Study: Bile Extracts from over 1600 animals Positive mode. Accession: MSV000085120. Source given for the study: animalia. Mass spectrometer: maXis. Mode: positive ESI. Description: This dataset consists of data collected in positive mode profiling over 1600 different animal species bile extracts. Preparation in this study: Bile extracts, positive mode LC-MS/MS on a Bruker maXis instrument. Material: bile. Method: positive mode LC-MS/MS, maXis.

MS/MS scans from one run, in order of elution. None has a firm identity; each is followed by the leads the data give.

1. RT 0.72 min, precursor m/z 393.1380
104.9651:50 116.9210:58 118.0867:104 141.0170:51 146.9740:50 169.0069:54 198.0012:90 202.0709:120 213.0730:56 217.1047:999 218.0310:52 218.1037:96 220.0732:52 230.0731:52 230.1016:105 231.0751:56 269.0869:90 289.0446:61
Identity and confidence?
Neutral losses: C6H8O6 to 217.1047. Fragments with one fitting formula: 118.0867 C5H12NO2+.

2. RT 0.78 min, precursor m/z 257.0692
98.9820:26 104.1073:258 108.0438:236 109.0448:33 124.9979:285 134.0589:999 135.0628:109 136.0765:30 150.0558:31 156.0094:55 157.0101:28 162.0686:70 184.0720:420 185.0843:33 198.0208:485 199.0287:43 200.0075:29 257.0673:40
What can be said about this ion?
Tentative formulas, best first: C9H13N4O3S+ 0.57. Top candidate: [M+H]+ of C9H12N4O3S. If C9H13N4O3S+: fragments: 198.0208 C8H8NO3S+, 184.0720 C7H10N3O3+, 134.0589 C8H8NO+, 124.9979 C4HN2O3+, 108.0438 C6H6NO+.

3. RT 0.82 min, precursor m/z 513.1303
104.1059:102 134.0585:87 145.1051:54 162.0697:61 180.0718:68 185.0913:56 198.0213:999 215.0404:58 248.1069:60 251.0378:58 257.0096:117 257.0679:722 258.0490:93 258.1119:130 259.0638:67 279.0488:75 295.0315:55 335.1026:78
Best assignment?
Ion formula probably C18H25N8O6S2+. This ion alone may not settle the call.
Peaks:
  295.0315: C11H11N4O2S2+
  162.0697: C5H12N3OS+
  134.0585: C8H8NO+
  104.1059: C5H14NO+

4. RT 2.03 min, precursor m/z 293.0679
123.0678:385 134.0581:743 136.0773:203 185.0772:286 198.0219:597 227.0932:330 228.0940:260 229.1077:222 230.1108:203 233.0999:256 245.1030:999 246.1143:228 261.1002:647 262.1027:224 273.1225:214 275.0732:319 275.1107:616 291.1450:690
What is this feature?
Ion formula probably C12H13N4O3S+. This scan alone may not settle the call.

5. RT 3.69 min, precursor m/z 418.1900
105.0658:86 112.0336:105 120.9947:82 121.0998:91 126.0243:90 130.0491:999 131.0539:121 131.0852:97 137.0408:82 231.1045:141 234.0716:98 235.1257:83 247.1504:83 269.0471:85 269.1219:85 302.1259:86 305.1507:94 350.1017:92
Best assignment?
Fragments with one fitting formula: 131.0852 C10H11+, 130.0491 C5H8NO3+.

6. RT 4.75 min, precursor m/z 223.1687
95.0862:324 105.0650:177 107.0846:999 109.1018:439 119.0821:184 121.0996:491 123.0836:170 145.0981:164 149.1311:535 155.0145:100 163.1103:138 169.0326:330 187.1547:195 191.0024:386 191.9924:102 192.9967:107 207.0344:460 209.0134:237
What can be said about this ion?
C14H23O2+; most likely C14H22O2 as [M+H]+. No structure assigned.
Structure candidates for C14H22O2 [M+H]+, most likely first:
  35% Rishitin, C=C(C)C1CCC2=C(C1)C(C)C(O)C(O)C2
  8% Kobusone, CC1(C)CC2C(=O)CCC3OC3(C)CCC21
  6% CC(=O)C=C(C)C12OC1(C)CCCC2(C)C
  5% CCOC(=O)C1C2CC3C(CC21C)C3(C)C
  46% other
Peaks:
  163.1103: C11H15O+
  149.1311: C11H17+
  121.0996: C9H13+
  109.1018: C8H13+
  107.0846: C8H11+
  95.0862: C7H11+

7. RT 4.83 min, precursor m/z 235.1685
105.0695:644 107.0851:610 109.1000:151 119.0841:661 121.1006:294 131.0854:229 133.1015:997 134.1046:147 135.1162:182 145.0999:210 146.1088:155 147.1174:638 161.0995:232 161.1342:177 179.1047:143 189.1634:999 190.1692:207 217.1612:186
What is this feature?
Neutral losses: CH2O2 to 189.1634. Tentative formulas, best first: C15H23O2+ 0.92. If C15H23O2+: main product ions: 189.1634 C14H21+, 179.1047 C11H15O2+, 145.0999 C11H13+, 135.1162 C10H15+, 133.1015 C10H13+, 131.0854 C10H11+, 121.1006 C9H13+, 119.0841 C9H11+, 109.1000 C8H13+, 107.0851 C8H11+, 105.0695 C8H9+.

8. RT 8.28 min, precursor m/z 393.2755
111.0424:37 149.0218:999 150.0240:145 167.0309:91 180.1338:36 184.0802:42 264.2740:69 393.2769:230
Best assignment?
Ion formula C25H38NaO2+; adduct and structure open. This ion alone may not settle the call. Much of the strong signal is not assigned to this ion.

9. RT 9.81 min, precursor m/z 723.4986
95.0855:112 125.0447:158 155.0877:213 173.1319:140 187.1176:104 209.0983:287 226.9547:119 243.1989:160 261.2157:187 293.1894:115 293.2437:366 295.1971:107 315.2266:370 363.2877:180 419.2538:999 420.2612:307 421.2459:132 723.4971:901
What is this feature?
Fragments with one fitting formula: 173.1319 C13H17+, 95.0855 C7H11+.

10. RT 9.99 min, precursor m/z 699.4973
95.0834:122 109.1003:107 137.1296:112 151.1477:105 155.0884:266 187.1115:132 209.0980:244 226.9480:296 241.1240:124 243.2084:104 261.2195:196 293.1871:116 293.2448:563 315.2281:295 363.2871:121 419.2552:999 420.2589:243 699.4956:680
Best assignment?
Fragments with one fitting formula: 151.1477 C11H19+, 109.1003 C8H13+.

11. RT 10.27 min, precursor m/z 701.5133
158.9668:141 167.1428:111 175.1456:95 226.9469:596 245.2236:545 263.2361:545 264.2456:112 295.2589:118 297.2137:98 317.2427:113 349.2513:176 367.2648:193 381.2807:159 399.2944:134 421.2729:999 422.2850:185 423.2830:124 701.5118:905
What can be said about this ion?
No confident match or formula.
